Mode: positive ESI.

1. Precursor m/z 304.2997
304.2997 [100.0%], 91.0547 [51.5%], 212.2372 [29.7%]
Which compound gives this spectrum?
[M]+ of C21H38N: Benzododecinium, CCCCCCCCCCCC[N+](C)(C)Cc1ccccc1, or an isomer much like it. Class: Benzene and substituted derivatives. tR 602 s.
Assigned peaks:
91.0547 C7H7+
212.2372 C14H30N+ (loss of C7H8)
304.2997 C21H38N+ (precursor)
Ranked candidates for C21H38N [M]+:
Benzododecinium, CCCCCCCCCCCC[N+](C)(C)Cc1ccccc1 (0.97)
other (0.03)

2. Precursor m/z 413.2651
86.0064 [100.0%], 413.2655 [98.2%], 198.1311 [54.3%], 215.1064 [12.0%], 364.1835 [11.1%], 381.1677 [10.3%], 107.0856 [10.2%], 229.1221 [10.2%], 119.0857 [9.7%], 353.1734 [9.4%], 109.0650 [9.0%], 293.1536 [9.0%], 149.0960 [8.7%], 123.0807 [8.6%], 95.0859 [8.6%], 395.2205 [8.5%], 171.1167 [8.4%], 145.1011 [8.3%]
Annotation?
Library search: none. No formula scored well. By mass alone: 171.1167 C13H15+, 145.1011 C11H13+, 123.0807 C8H11O+, 119.0857 C9H11+, 109.0650 C7H9O+, 107.0856 C8H11+, 95.0859 C7H11+. tR 603 s.

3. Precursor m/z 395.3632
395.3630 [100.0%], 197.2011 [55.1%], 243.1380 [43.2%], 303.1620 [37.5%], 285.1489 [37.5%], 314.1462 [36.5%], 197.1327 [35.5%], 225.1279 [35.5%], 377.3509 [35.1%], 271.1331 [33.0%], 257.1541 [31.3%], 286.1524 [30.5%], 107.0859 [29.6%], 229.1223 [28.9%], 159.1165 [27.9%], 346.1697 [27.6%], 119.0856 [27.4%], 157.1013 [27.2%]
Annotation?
Best ion formula, uncertain: C24H47N2O2+. A better scan would help confirm this. tR 603 s.
Assigned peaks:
107.0859 C8H11+
119.0856 C9H11+
157.1013 C12H13+
159.1165 C12H15+
197.1327 C15H17+ (loss of C9H30N2O2)
197.2011 C12H25N2+ (loss of C12H22O2)
395.3630 C24H47N2O2+ (precursor)

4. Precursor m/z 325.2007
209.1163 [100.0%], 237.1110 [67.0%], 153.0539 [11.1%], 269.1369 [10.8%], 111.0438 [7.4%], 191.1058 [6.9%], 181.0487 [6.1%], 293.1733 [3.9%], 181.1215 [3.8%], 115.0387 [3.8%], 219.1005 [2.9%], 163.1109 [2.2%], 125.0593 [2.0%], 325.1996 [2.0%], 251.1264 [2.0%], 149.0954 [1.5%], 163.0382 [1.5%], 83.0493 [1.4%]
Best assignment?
Composition C18H29O5+; not identified further. A better scan would help confirm this. tR 603 s.

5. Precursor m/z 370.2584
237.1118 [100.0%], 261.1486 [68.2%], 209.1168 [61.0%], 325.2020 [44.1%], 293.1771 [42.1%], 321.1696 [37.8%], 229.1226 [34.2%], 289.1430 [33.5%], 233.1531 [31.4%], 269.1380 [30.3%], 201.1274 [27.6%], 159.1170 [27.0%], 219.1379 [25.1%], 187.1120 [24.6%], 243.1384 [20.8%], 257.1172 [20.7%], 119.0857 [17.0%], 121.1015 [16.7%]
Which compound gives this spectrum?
Best ion formula, uncertain: C20H36NO5+. A better scan would help confirm this. tR 605 s.

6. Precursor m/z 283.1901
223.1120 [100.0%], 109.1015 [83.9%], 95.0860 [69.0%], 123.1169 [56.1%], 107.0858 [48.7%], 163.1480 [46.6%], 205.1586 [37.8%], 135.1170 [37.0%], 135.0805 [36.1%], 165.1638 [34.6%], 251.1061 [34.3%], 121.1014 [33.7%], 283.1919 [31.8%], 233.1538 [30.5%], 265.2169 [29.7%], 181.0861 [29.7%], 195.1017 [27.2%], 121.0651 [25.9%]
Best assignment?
C16H27O4+; most likely C16H26O4 as [M+H]+. No structure assigned. tR 606 s.
Assigned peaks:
95.0860 C7H11+ (loss of C9H16O4)
107.0858 C8H11+ (loss of C8H16O4)
109.1015 C8H13+ (loss of C8H14O4)
121.0651 C8H9O+ (loss of C8H18O3)
121.1014 C9H13+ (loss of C7H14O4)
123.1169 C9H15+ (loss of C7H12O4)
135.0805 C9H11O+ (loss of C7H16O3)
135.1170 C10H15+ (loss of C6H12O4)
163.1480 C12H19+ (loss of C4H8O4)
165.1638 C12H21+ (loss of C4H6O4)
181.0861 C10H13O3+ (loss of C6H14O)
195.1017 C11H15O3+ (loss of C5H12O)
205.1586 C14H21O+ (loss of C2H6O3)
233.1538 C15H21O2+ (loss of CH6O2)
283.1919 C16H27O4+ (precursor)

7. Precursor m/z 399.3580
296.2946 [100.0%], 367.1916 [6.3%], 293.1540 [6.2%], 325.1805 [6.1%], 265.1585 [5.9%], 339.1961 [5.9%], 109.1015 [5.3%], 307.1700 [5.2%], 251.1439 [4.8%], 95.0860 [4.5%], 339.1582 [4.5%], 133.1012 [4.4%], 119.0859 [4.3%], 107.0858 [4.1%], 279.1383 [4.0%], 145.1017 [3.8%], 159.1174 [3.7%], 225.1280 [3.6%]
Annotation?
Likely pendecamaine, CCCCCCCCCCCCCCCC(=O)NCCC[N+](C)(C)CC(=O)[O-] or a close isomer (C23H46N2O3, [M+H]+). A better scan would help confirm this. tR 612 s.
Assigned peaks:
95.0860 C7H11+
107.0858 C8H11+
109.1015 C8H13+
119.0859 C9H11+
133.1012 C10H13+
296.2946 C19H38NO+ (loss of C4H9NO2)
Ranked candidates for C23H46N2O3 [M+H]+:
pendecamaine, CCCCCCCCCCCCCCCC(=O)NCCC[N+](C)(C)CC(=O)[O-] (0.79)
other (0.21)

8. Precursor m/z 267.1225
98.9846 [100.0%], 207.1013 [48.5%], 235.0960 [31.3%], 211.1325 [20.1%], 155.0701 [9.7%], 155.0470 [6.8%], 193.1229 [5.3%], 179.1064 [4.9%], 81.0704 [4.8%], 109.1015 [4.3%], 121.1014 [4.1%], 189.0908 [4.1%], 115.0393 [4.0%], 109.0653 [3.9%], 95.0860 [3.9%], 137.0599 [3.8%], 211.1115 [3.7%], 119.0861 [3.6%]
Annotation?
C14H19O5+; most likely C14H18O5 as [M+H]+. No structure assigned. tR 614 s.

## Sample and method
Source given for the study: environmental samples
Acquired on: Q Exactive
Preparation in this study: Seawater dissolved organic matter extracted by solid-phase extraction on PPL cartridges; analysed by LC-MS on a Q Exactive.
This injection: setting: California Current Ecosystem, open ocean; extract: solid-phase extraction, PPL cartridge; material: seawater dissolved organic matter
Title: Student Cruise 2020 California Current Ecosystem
